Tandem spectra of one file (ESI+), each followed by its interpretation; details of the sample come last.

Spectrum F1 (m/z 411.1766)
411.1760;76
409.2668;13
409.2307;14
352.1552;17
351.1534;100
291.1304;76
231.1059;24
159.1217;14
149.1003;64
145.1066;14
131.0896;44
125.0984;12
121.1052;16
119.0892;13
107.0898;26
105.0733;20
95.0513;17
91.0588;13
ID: Precursor loses C2H4O2 to 351.1534. Eluted at 4.4 min.

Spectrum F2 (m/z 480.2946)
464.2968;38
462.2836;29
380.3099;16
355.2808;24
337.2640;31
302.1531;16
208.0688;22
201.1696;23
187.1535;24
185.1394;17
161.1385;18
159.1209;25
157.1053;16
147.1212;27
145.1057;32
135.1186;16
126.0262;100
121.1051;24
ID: Ion formula probably C26H42NO7+. This ion alone may not settle the call. Much of the strong signal is not assigned to this ion. Eluted at 4.4 min.

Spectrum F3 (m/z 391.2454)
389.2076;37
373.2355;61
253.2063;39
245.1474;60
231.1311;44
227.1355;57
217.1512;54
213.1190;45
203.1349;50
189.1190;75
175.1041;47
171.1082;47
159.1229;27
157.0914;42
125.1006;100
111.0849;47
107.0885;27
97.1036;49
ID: Ion formula probably C21H36NaO5+. This ion alone may not settle the call. Much of the strong signal is not assigned to this ion. Eluted at 4.4 min.

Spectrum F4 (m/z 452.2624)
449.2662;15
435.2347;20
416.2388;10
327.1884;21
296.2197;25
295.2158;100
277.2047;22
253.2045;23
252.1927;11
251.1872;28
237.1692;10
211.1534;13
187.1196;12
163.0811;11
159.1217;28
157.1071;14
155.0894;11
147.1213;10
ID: Precursor loses NH3 to 435.2347. Eluted at 4.5 min.

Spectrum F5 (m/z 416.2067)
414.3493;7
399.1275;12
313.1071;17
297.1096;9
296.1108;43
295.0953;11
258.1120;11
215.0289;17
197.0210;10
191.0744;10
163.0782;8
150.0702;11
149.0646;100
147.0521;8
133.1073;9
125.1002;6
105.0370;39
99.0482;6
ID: Ion formula probably C23H30NO6+. This ion alone may not settle the call. Much of the strong signal is not assigned to this ion. Eluted at 4.5 min.

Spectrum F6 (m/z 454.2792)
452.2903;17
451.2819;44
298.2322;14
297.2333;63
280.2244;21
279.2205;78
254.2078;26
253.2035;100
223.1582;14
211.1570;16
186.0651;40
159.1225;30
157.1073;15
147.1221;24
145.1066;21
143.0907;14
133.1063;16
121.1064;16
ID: Ion formula probably C24H40NO7+. This ion alone may not settle the call. Estimated probability 0.56. Eluted at 4.6 min.

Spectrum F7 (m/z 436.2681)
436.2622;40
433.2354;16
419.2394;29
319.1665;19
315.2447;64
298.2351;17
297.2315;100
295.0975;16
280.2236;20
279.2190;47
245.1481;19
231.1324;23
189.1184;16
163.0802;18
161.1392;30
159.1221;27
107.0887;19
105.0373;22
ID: Precursor loses NH3 to 419.2394. Small ions: 161.1392 C6H17N4O+. Eluted at 4.6 min.

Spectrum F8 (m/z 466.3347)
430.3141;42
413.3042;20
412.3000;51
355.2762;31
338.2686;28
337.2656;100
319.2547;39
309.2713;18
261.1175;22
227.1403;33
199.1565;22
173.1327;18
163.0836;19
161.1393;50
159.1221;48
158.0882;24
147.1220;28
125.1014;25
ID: Precursor loses 2 H2O to 430.3141, 3 H2O to 412.3000. Small ions: 161.1393 C6H17N4O+. Eluted at 4.6 min.

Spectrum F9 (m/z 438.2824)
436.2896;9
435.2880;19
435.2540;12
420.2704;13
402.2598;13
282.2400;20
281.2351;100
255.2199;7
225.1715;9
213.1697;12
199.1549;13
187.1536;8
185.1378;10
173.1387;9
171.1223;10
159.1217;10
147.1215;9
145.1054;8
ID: Precursor loses H2O to 420.2704, 2 H2O to 402.2598. Eluted at 4.7 min.

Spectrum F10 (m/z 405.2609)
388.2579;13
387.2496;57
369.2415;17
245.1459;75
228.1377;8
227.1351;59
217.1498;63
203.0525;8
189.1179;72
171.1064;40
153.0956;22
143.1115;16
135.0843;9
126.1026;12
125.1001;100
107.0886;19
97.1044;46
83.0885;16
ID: Ion formula probably C24H37O5+. This scan alone may not settle the call. Much of the strong signal is not assigned to this ion. Eluted at 4.7 min.

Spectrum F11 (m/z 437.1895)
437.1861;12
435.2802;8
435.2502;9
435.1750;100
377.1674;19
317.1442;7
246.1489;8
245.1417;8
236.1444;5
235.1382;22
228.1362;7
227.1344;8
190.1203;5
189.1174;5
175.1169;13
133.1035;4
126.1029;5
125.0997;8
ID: Ranked ion formulas (unconfirmed): C25H29N2O3S+ (82% of fragment height). Precursor loses C2H4O2 to 377.1674. Eluted at 4.8 min.

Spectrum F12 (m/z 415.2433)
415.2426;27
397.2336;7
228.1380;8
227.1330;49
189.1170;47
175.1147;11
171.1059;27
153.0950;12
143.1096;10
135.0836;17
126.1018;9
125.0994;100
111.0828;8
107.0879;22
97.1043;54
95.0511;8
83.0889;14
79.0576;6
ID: Ion formula probably C23H36NaO5+. This ion alone may not settle the call. Much of the strong signal is not assigned to this ion. Eluted at 4.9 min.

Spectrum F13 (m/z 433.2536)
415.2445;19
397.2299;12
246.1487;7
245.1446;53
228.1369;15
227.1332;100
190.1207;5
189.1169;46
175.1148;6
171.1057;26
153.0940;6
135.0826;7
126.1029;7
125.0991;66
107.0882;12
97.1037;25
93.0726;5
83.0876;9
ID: Precursor loses H2O to 415.2445, 2 H2O to 397.2299. Eluted at 4.9 min.

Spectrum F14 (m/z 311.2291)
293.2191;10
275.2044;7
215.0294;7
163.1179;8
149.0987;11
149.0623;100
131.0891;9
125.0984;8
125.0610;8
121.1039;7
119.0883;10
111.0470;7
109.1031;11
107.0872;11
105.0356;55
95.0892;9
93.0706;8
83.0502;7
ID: Small ions: 109.1031 C8H13+, 107.0872 C8H11+, 93.0706 C7H9+. Eluted at 4.9 min.

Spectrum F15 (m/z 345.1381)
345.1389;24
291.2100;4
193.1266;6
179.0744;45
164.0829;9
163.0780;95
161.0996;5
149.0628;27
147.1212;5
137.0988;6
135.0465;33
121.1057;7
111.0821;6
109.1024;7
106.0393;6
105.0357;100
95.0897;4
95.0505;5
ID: Ranked ion formulas (unconfirmed): C17H21N4O2S+ (85% of fragment height). Small ions: 111.0821 C7H11O+, 109.1024 C8H13+. Eluted at 5.0 min.

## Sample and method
Sample origin: Homo sapiens
Mass spectrometer: maXis
Study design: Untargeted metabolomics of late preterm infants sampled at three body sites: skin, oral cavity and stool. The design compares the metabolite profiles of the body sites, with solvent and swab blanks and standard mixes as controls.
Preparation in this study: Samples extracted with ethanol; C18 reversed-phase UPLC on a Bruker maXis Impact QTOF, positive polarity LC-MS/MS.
Run details: clinical group: healthy late preterm infant; material: feces; method: C18 RP-UPLC maXis Impact positive mode
Accession: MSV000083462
